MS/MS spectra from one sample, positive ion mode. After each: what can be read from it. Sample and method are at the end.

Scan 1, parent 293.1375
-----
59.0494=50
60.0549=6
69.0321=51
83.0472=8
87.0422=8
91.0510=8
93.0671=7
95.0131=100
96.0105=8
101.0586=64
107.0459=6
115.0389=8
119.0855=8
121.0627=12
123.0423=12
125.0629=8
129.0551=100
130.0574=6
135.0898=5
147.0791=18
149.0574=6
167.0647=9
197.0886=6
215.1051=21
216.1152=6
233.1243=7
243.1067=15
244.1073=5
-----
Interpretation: Best ion formula, uncertain: C16H21O5+. Confidence 0.78. RT 9.1 min.
Peaks:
59.0494: C3H7O+
69.0321: C4H5O+
83.0472: C5H7O+
87.0422: C4H7O2+
95.0131: C5H3O2+
101.0586: C5H9O2+
115.0389: C5H7O3+
119.0855: C9H11+
123.0423: C7H7O2+
129.0551: C6H9O3+
147.0791: C10H11O+
215.1051: C14H15O2+ loss of C2H6O3

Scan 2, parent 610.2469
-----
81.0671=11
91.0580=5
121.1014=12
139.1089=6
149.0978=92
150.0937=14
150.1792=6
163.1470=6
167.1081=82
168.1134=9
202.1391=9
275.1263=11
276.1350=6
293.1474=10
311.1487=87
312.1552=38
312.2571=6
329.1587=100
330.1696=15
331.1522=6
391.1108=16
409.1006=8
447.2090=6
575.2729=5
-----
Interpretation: Best ion formula, uncertain: C26H44NO13S+. Confidence 0.56. RT 9.3 min.
Peaks:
91.0580: C4H11S+
121.1014: C9H13+
150.0937: C6H16NOS+
163.1470: C12H19+
167.1081: C10H15O2+
275.1263: C16H19O4+

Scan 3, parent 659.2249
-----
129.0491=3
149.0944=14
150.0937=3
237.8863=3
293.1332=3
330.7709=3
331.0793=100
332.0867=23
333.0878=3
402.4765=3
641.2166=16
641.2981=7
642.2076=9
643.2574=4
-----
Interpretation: Likely formula C33H38O14 ([M+H]+, ion C33H39O14+). Confidence 0.84. RT 9.2 min.
Peaks:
149.0944: C10H13O+
331.0793: C17H15O7+
641.2166: C33H37O13+ loss of H2O

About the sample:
Sample origin: Eremophila recurva
Acquired on: micrOTOF-Q II
Study design: Leaf extracts of 291 species and subspecies of the plant tribe Myoporeae, mainly Eremophila, were profiled by untargeted LC-MS/MS to build a molecular network of chemical diversity. Samples are grouped by phylogenetic clade, leaf traits, pollination, distribution and traditional use. Pooled QC samples are included.
Run details: phylogenetic clade: h10; setting: eremean; material: leaf extract
Study: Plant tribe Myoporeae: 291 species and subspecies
